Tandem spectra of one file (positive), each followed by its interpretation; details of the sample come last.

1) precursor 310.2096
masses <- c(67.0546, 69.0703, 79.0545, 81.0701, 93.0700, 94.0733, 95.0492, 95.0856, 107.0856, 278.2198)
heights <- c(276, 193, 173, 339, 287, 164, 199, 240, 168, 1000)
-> Composition C18H29O4+; not identified further. What was isolated is the M+1 isotope of that ion. Estimated probability 0.97. Elutes at 6.4 min.

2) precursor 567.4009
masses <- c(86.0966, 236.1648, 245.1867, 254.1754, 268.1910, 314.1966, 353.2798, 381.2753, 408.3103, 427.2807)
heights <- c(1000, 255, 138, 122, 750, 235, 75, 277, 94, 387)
assignment <- c("C5H12N+", "C14H22NO2+", "C12H25N2O3+", "C14H24NO3+", "C15H26NO3+", "C16H28NO5+", "C20H37N2O3+", "C21H37N2O4+", "C24H42NO4+", "C22H39N2O6+")
-> Ion formula probably C31H55N2O7+. Estimated probability 0.80. Elutes at 6.5 min.

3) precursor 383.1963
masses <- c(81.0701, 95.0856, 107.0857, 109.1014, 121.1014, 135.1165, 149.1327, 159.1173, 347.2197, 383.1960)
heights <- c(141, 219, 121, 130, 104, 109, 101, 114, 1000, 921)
assignment <- c("C6H9+", "C7H11+", "C8H11+", "C8H13+", NA, NA, "C11H17+", NA, "C19H32NaO4+ loss of HCl", "C19H33ClNaO4+ (precursor)")
-> Ion C19H33ClNaO4+, likely [M+Na]+ of C19H33ClO4; structure open. This scan alone may not settle the call. Estimated probability 0.91. Elutes at 6.7 min.

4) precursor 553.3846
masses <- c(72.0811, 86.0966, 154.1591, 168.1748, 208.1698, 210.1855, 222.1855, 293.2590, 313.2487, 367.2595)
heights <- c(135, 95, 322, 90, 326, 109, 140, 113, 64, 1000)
assignment <- c("C4H10N+", "C5H12N+", "C10H20N+", "C11H22N+", "C13H22NO+", "C13H24NO+", "C14H24NO+", "C18H33N2O+", "C17H33N2O3+", "C20H35N2O4+")
-> Ion formula probably C30H53N2O7+. Estimated probability 0.79. Elutes at 6.7 min.

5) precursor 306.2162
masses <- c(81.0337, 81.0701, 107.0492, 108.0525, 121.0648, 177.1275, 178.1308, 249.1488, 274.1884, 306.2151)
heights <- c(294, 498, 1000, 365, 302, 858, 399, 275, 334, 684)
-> Low-mass fragments fit 121.0648 C8H9O+, 107.0492 C7H7O+, 81.0701 C6H9+, 81.0337 C5H5O+. Elutes at 6.9 min.

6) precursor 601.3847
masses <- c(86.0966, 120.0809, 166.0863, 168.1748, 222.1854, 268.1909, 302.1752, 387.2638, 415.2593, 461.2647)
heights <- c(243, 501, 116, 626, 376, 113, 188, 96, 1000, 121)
assignment <- c("C5H12N+", "C8H10N+", "C9H12NO2+", "C11H22N+", "C14H24NO+", "C15H26NO3+", "C18H24NO3+", "C23H35N2O3+", "C24H35N2O4+", "C25H37N2O6+")
-> Ion formula probably C34H53N2O7+. Estimated probability 0.55. Elutes at 6.9 min.

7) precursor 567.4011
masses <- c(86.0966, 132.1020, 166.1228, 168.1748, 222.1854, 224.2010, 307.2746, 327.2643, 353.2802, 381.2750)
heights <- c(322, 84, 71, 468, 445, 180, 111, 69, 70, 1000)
assignment <- c("C5H12N+", "C6H14NO2+", "C10H16NO+", "C11H22N+", "C14H24NO+", "C14H26NO+", "C19H35N2O+", "C18H35N2O3+", "C20H37N2O3+", "C21H37N2O4+")
-> Ion formula probably C31H55N2O7+. Estimated probability 0.55. Elutes at 6.9 min.

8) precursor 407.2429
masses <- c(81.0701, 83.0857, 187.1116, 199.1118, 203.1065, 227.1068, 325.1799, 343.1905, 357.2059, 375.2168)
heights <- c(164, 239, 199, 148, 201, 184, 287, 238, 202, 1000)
assignment <- c("C6H9+", "C6H11+", "C13H15O+", "C14H15O+", "C13H15O2+", NA, "C21H25O3+ loss of C2H10O3", "C21H27O4+ loss of C2H8O2", "C22H29O4+ loss of CH6O2", "C22H31O5+ loss of CH4O")
-> Ion C23H35O6+, likely [M+H]+ of C23H34O6; structure open. Estimated probability 0.77. Elutes at 7.0 min.

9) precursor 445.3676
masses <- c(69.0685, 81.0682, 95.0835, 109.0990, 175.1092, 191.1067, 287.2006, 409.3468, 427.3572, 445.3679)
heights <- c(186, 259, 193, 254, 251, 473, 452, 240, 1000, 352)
assignment <- c(NA, NA, NA, NA, NA, "C12H15O2+", "C19H27O2+", "C29H45O+ loss of 2 H2O", "C29H47O2+ loss of H2O", "C29H49O3+ (precursor)")
-> Ion formula probably C29H49O3+. This ion alone may not settle the call. Estimated probability 0.84. Elutes at 7.0 min.

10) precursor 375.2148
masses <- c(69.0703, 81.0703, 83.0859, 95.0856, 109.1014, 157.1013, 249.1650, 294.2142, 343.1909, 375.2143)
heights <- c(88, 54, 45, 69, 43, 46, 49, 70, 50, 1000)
assignment <- c("C5H9+", "C6H9+", "C6H11+", "C7H11+", "C8H13+", "C12H13+", NA, NA, NA, "C20H32NaO5+ (precursor)")
-> Ion formula probably C20H32NaO5+. Estimated probability 0.73. Elutes at 7.0 min.

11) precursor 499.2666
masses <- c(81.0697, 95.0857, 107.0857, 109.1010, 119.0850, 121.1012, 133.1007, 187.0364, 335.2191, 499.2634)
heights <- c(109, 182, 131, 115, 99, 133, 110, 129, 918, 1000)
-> Low-mass fragments fit 109.1010 C8H13+, 107.0857 C8H11+, 95.0857 C7H11+, 81.0697 C6H9+. Elutes at 7.3 min.

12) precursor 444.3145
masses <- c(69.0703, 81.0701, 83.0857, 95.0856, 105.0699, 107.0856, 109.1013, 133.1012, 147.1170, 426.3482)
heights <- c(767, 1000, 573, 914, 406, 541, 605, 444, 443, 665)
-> Candidate ion formulas, none certain: C24H46NO4S+, score 0.72; C27H43ClN3+, score 0.09. Top candidate: [M+H]+ of C24H45NO4S. Assuming C24H46NO4S+: fragment formulas: 109.1013 C8H13+, 107.0856 C8H11+, 105.0699 C8H9+, 95.0856 C7H11+, 83.0857 C6H11+, 81.0701 C6H9+, 69.0703 C5H9+. Elutes at 7.3 min.

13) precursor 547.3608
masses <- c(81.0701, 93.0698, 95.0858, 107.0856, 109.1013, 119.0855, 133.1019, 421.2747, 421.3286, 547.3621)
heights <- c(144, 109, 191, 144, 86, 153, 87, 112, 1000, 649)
assignment <- c("C6H9+", "C7H9+", "C7H11+", "C8H11+", "C8H13+", "C9H11+", NA, NA, "C24H46NaO4+", "C30H52NaO7+ (precursor)")
-> Ion formula probably C30H52NaO7+. Estimated probability 0.53. Elutes at 7.3 min.

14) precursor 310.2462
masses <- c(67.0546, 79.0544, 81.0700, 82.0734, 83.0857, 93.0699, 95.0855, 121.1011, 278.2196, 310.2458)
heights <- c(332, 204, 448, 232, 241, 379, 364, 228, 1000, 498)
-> Composition C19H33O3+; not identified further. What was isolated is the M+1 isotope of that ion. Estimated probability 0.96. Elutes at 7.4 min.

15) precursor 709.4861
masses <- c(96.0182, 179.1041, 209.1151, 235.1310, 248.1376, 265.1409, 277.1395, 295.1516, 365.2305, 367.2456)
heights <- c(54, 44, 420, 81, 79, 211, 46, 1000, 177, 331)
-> Unknown. Elutes at 7.6 min.

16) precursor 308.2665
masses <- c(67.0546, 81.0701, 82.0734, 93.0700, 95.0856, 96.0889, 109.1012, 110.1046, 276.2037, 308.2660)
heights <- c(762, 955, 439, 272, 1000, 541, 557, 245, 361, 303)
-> Composition C20H35O2+; not identified further. What was isolated is the M+1 isotope of that ion. Estimated probability 0.98. Elutes at 7.7 min.

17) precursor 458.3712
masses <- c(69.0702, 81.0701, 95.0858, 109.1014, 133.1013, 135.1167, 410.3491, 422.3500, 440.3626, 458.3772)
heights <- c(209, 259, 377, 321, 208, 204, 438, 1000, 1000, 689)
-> Composition C30H49O3+; not identified further. What was isolated is the M+1 isotope of that ion. Elutes at 7.8 min.

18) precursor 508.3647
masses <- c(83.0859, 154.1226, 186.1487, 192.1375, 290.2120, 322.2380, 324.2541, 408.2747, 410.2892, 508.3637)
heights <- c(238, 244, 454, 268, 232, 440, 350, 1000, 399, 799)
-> Candidate ion formulas, none certain: C29H50NO6+, score 0.54. Assuming C29H50NO6+: assigned ions: 410.2892 C23H40NO5+, 408.2747 C23H38NO5+, 324.2541 C19H34NO3+, 322.2380 C19H32NO3+, 290.2120 C18H28NO2+, 192.1375 C12H18NO+, 186.1487 C10H20NO2+, 154.1226 C9H16NO+, 83.0859 C6H11+. Elutes at 8.1 min.

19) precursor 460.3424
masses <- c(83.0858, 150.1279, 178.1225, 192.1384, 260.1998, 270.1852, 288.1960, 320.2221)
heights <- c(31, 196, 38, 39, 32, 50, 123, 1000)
assignment <- c(NA, "C10H16N+", NA, NA, NA, "C18H24NO+", "C18H26NO2+", "C19H30NO3+")
-> Composition C28H46NO4+; not identified further. This scan alone may not settle the call. Estimated probability 0.93. Elutes at 8.3 min.

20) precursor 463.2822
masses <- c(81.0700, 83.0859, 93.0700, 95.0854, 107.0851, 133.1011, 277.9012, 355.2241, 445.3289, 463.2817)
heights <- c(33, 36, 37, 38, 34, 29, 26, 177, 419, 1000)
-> Ion formula probably C28H40NaO4+. This scan alone may not settle the call. Elutes at 8.4 min.

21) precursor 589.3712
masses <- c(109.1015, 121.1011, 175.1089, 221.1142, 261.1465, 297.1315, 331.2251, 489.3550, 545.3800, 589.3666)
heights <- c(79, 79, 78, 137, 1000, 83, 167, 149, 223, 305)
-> Mass differences fit CO2 to 545.3800. Low-mass fragments fit 109.1015 C8H13+. Elutes at 8.4 min.

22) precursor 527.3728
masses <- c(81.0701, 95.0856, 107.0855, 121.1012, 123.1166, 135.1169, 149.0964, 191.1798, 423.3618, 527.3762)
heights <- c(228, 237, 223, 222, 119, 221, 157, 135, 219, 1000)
assignment <- c("C6H9+", "C7H11+", "C8H11+", NA, "C9H15+", NA, "C10H13O+", "C14H23+", "C30H47O+", "C33H51O5+ (precursor)")
-> Ion C33H51O5+, likely [M+H]+ of C33H50O5; structure open. Estimated probability 0.89. Elutes at 8.6 min.

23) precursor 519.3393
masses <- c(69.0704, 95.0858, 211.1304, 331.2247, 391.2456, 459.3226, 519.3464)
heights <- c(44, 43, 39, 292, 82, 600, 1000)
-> Low-mass fragments fit 95.0858 C7H11+, 69.0704 C5H9+. Elutes at 8.7 min.

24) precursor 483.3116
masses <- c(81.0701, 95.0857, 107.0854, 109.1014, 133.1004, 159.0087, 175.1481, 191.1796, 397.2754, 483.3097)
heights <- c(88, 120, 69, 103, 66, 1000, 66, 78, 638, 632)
assignment <- c("C6H9+", "C7H11+", "C8H11+", "C8H13+", NA, NA, "C13H19+", "C14H23+", "C21H42NaO3S+ loss of C4H6O2", "C25H48NaO5S+ (precursor)")
-> Ion formula probably C25H48NaO5S+. Estimated probability 0.78. Elutes at 9.1 min.

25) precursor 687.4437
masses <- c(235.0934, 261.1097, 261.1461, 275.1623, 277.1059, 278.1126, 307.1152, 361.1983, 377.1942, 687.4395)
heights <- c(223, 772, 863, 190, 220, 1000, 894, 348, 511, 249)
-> Candidate ion formulas, none certain: C38H64NaO9+, score 0.12. Elutes at 9.1 min.

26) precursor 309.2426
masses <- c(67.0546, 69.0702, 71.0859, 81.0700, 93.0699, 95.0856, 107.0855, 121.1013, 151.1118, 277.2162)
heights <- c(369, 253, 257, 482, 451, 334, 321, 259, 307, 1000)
assignment <- c("C5H7+", "C5H9+", "C5H11+", "C6H9+", "C7H9+", "C7H11+", "C8H11+", NA, "C10H15O+", "C18H29O2+ loss of CH4O")
-> Tentatively the lipid FA 18:3;O methyl ester (C19H32O3, [M+H]+). Estimated probability 0.63. Elutes at 9.2 min.

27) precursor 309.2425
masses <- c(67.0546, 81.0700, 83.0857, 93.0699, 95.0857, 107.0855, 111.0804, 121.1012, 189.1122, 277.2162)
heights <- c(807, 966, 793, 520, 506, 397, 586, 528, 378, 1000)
assignment <- c("C5H7+", "C6H9+", "C6H11+", "C7H9+", "C7H11+", "C8H11+", "C7H11O+", NA, NA, "C18H29O2+ loss of CH4O")
-> Tentatively the lipid FA 18:3;O methyl ester (C19H32O3, [M+H]+). Estimated probability 0.62. Elutes at 9.9 min.

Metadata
Source given for the study: environmental samples
Acquired on: Q Exactive
Sample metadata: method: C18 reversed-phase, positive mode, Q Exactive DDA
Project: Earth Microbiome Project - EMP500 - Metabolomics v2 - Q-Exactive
